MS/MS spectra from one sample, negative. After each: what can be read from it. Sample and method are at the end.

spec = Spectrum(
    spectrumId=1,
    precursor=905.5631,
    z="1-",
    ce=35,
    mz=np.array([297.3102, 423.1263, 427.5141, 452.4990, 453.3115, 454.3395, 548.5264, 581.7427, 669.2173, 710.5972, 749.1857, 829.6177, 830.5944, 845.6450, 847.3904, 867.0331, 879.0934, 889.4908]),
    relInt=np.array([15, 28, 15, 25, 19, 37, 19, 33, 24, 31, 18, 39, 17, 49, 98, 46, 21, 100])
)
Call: Best ion formula, uncertain: C42H87N2O14P2-. Another ion of the same compound would help confirm this. Some main peaks are unassigned, so the spectrum may be mixed. Retention time: 85.6 min.

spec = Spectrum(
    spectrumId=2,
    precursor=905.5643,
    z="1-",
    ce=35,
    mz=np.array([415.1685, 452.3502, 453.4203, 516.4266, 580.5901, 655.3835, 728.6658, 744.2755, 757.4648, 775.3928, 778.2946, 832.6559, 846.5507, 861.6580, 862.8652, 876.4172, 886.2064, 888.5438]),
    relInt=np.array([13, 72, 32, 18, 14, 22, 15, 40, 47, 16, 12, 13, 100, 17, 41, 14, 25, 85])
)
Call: A weak lead: LPE 16:0, C21H44NO7P, [2M-H]-. Another ion of the same compound would help confirm this. Estimated probability 0.55. Retention time: 85.4 min.
Fragment ions: 516.4266 C29H58NO6-; 888.5438 C42H84NO14P2- loss of NH3

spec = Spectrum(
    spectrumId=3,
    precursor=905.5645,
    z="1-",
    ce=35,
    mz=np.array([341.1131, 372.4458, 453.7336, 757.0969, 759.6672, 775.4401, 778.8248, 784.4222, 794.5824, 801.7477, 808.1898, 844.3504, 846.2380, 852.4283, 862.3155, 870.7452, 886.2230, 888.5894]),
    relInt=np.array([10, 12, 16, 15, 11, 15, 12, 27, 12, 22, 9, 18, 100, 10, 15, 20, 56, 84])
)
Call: Best ion formula, uncertain: C42H87N2O14P2-. Another ion of the same compound would help confirm this. Some main peaks are unassigned, so the spectrum may be mixed. Retention time: 85.4 min.

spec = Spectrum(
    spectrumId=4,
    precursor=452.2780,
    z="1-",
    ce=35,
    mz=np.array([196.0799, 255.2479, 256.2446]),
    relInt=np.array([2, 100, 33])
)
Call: Best ion formula, uncertain: C21H43NO7P-. A better scan would help confirm this. Retention time: 85.6 min.

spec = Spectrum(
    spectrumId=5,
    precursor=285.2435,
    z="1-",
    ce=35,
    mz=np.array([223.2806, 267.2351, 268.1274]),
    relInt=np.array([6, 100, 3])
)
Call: Best ion formula, uncertain: C17H33O3-. Estimated probability 0.72. Retention time: 90.4 min.
Fragment ions: 267.2351 C17H31O2- loss of H2O
Chance of each structure for C17H34O3 [M-H]-: 12-hydroxyheptadecanoic acid, CCCCCC(O)CCCCCCCCCCC(=O)O, p=0.09; 8-hydroxyheptadecanoic acid, CCCCCCCCCC(O)CCCCCCC(=O)O, p=0.05; not listed, p=0.86

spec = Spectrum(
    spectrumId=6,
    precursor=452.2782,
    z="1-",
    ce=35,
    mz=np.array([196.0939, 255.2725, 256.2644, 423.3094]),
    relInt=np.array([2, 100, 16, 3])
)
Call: Best ion formula, uncertain: C21H43NO7P-. A better scan would help confirm this. Some main peaks are unassigned, so the spectrum may be mixed. Retention time: 85.2 min.

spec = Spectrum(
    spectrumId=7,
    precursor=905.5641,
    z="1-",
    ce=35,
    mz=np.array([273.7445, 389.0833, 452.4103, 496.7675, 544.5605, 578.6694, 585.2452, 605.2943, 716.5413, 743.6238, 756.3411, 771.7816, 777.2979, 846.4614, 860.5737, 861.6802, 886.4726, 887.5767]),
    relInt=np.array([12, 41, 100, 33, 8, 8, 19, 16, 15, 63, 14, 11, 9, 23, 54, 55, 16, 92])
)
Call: Best ion formula, uncertain: C42H87N2O14P2-. Another ion of the same compound would help confirm this. Retention time: 85.8 min.

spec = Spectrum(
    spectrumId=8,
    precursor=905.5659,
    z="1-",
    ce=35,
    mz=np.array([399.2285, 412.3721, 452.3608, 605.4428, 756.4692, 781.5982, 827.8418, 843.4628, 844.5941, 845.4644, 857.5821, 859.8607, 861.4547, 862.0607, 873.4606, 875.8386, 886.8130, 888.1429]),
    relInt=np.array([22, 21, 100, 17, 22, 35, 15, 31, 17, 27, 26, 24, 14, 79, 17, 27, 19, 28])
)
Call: Best ion formula, uncertain: C42H87N2O14P2-. Another ion of the same compound would help confirm this. Some main peaks are unassigned, so the spectrum may be mixed. Retention time: 85.3 min.

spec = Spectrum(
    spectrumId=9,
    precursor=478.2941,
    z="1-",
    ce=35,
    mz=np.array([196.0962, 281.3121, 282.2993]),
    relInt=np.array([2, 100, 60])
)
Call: Best ion formula, uncertain: C23H45NO7P-. A better scan would help confirm this. Retention time: 87.9 min.

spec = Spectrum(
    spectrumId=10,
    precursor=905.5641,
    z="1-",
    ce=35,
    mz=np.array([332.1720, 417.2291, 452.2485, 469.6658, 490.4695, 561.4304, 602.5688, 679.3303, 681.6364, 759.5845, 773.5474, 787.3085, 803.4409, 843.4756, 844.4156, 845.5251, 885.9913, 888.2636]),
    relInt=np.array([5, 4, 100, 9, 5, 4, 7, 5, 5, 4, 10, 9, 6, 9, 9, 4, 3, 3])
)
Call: A weak lead: LPE 16:0, C21H44NO7P, [2M-H]-. Another ion of the same compound would help confirm this. Estimated probability 0.60. Retention time: 85.7 min.
Fragment ions: 679.3303 C27H57N2O13P2-; 803.4409 C37H73O14P2- loss of C5H14N2

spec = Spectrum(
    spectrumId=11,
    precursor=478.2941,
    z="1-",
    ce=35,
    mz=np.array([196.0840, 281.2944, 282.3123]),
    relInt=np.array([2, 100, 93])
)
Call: Best ion formula, uncertain: C23H45NO7P-. A better scan would help confirm this. Retention time: 87.9 min.

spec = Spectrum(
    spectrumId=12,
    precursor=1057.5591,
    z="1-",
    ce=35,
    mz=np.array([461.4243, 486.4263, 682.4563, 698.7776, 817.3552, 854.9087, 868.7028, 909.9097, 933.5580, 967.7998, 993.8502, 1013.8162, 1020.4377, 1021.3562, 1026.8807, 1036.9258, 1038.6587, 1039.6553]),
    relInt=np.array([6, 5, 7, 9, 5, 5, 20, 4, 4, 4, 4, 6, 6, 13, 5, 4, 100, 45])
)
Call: Best ion formula, uncertain: C53H85O21-. Some main peaks are unassigned, so the spectrum may be mixed. Retention time: 84.7 min.

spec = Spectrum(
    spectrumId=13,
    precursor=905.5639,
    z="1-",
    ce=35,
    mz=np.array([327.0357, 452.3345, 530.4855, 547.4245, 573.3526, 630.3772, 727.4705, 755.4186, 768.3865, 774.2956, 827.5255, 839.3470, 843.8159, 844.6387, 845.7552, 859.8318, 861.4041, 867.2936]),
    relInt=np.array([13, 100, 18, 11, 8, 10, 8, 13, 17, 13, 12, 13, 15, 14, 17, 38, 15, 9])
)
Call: A weak lead: LPE 16:0, C21H44NO7P, [2M-H]-. Another ion of the same compound would help confirm this. Estimated probability 0.57. Retention time: 85.3 min.
Fragment ions: 755.4186 C31H69N2O14P2- loss of C11H18

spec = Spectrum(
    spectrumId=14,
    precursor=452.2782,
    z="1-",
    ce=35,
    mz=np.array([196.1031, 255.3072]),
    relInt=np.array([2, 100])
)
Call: A weak lead: LPE 16:0, C21H44NO7P, [M-H]-. A better scan would help confirm this. Estimated probability 0.67. Retention time: 84.2 min.
Fragment ions: 255.3072 C18H39- loss of C3H4NO7P

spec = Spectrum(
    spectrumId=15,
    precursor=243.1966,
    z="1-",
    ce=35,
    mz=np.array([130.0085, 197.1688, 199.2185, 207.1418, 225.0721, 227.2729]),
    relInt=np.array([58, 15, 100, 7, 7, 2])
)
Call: Composition C14H27O3-; not identified further. A better scan would help confirm this. Some main peaks are unassigned, so the spectrum may be mixed. Retention time: 87.5 min.

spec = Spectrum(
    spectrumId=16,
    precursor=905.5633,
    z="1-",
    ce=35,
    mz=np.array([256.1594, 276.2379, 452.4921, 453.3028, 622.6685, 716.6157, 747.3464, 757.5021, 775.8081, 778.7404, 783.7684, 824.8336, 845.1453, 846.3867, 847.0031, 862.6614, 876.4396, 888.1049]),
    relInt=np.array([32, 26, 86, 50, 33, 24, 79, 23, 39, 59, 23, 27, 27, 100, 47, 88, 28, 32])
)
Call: Best ion formula, uncertain: C42H87N2O14P2-. Another ion of the same compound would help confirm this. Some main peaks are unassigned, so the spectrum may be mixed. Retention time: 85.4 min.

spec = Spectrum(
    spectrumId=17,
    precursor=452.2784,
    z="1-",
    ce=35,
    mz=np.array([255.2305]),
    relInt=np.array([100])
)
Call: Likely the lipid LPE 16:0 (C21H44NO7P, [M-H]-). Estimated probability 0.72. Retention time: 84.1 min.
Fragment ions: 255.2305 C16H31O2- loss of C5H12NO5P

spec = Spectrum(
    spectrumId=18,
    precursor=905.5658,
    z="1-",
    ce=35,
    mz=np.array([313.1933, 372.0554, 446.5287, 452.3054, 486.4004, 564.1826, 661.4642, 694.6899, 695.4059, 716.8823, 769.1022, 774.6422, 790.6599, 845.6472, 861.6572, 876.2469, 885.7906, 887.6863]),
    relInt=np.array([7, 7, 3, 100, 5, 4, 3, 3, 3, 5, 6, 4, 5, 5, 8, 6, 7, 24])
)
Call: A weak lead: LPE 16:0, C21H44NO7P, [2M-H]-. Another ion of the same compound would help confirm this. Estimated probability 0.56. Retention time: 85.8 min.

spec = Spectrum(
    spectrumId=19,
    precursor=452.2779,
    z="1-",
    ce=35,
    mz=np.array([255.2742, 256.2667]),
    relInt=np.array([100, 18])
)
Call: Best ion formula, uncertain: C21H43NO7P-. A better scan would help confirm this. Retention time: 85.7 min.

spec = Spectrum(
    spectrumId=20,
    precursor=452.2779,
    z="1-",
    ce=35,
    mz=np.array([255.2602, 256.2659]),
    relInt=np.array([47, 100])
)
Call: A weak lead: LPE 16:0, C21H44NO7P, [M-H]-. A better scan would help confirm this. Estimated probability 0.61. Retention time: 85.5 min.
Fragment ions: 256.2659 C16H34NO- loss of C5H9O6P

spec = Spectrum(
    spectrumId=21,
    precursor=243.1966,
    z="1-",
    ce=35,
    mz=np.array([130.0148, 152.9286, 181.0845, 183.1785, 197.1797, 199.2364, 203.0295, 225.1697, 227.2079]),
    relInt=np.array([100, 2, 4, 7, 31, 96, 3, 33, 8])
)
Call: Best ion formula, uncertain: C14H27O3-. Some main peaks are unassigned, so the spectrum may be mixed. Retention time: 87.6 min.

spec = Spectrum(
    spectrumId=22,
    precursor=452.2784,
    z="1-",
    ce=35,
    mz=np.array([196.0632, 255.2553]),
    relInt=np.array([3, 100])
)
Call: A weak lead: LPE 16:0, C21H44NO7P, [M-H]-. A better scan would help confirm this. Estimated probability 0.61. Retention time: 86.0 min.

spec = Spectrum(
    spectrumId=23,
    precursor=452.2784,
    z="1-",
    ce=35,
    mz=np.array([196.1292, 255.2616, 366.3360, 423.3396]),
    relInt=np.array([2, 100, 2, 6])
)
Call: Best ion formula, uncertain: C21H43NO7P-. A better scan would help confirm this. Retention time: 85.2 min.

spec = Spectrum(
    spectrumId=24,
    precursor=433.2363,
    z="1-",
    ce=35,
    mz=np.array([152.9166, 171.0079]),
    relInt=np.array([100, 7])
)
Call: Best ion formula, uncertain: C21H38O7P-. Some main peaks are unassigned, so the spectrum may be mixed. Retention time: 87.0 min.

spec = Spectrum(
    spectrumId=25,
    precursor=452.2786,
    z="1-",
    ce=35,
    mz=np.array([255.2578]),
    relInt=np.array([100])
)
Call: A weak lead: LPE 16:0, C21H44NO7P, [M-H]-. A better scan would help confirm this. Estimated probability 0.67. Retention time: 84.0 min.

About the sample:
Listed for the study as a whole: food metagenome, blank sample
Acquired on: LTQ-FT (Thermo Fisher Scientific)
Run details: food: Natto; organism: food metagenome
Title: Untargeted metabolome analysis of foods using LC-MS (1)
